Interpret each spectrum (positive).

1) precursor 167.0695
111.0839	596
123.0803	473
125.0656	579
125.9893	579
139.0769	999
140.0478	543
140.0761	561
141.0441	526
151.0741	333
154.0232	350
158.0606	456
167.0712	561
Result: Ion formula probably C9H11O3+. Another ion of the same compound would help confirm this. Elutes at 2.1 min.

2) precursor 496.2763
111.0453	396	C6H7O2+
129.0522	81
129.0912	81	C7H13O2+
155.0702	294	C8H11O3+
157.0862	341	C8H13O3+
173.0801	315	C8H13O4+
201.1129	450	C10H17O4+
201.1490	110	C11H21O3+
217.1071	598	C10H17O5+
218.1100	180
261.1354	346	C12H21O6+
263.1490	999	C12H23O6+
264.1513	114
391.1943	136	C18H31O9+
417.2169	185	C20H33O9+
418.2174	102
433.2057	369	C20H33O10+
434.2073	112
479.2498	273	C22H39O11+
480.2575	89
481.2494	89
496.2769	210	C22H42NO11+ precursor
Result: Ion formula probably C22H42NO11+. Confidence 0.51. Elutes at 4.3 min.

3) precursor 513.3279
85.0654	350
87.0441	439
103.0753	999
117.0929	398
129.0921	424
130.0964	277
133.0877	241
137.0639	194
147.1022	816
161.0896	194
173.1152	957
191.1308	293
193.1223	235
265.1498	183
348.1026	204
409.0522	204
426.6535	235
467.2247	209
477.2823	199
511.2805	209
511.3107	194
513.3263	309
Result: By mass alone: 117.0929 C6H13O2+, 87.0441 C4H7O2+. Elutes at 3.7 min.

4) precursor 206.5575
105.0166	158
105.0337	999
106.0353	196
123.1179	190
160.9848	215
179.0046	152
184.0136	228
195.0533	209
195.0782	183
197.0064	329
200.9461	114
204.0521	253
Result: Not annotated. Elutes at 5.4 min.

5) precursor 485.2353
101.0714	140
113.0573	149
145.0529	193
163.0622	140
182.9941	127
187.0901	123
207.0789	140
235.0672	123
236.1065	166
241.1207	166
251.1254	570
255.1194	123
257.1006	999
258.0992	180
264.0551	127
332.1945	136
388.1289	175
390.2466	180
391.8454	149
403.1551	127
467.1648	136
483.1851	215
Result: By mass alone: 101.0714 C4H9N2O+. Elutes at 2.3 min.

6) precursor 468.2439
101.0391	89	C8H5+
155.0735	93
173.0810	342	C8H13O4+
184.0809	111	C5H14NO6+
188.1397	84
197.0913	89
199.0929	91
217.1061	999	C10H17O5+
239.1880	81
261.1314	271	C12H21O6+
306.1346	96
315.1091	86
319.1982	84
323.1806	128
345.1622	138
390.1847	101
416.2032	96
433.2003	369
434.2076	221
451.2223	217	C20H35O11+
466.2340	86
466.3158	89
Result: Likely formula C20H34O11 ([M+NH4]+, ion C20H38NO11+). Class: Carboxylic acids and derivatives. This scan alone may not settle the call. Confidence 0.93. Elutes at 3.5 min.

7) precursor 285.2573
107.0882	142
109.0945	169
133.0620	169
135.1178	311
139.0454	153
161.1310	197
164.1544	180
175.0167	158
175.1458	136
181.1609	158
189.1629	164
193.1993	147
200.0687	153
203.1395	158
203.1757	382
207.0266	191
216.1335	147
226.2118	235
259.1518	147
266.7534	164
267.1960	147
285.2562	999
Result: Ion formula probably C21H33+. This scan alone may not settle the call. Much of the strong signal is not assigned to this ion. Elutes at 4.5 min.

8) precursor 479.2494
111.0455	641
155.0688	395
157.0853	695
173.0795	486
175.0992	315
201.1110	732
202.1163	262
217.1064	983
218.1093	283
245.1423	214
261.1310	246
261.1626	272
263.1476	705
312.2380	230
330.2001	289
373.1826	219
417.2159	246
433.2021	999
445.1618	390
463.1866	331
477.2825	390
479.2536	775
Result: Candidate ion formulas, none certain: C23H35N4O7+ (score 0.13, explains 86%). Elutes at 4.3 min.

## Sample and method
Species: Homo sapiens
Acquired on: maXis
Study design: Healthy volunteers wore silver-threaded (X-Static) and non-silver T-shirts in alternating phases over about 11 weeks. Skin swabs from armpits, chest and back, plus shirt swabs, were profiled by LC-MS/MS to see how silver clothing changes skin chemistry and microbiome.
Material: skin swab, armpit
Time: Week 8
Clinical group: healthy
Method: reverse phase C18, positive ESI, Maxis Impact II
Study: Lululemon clothes study
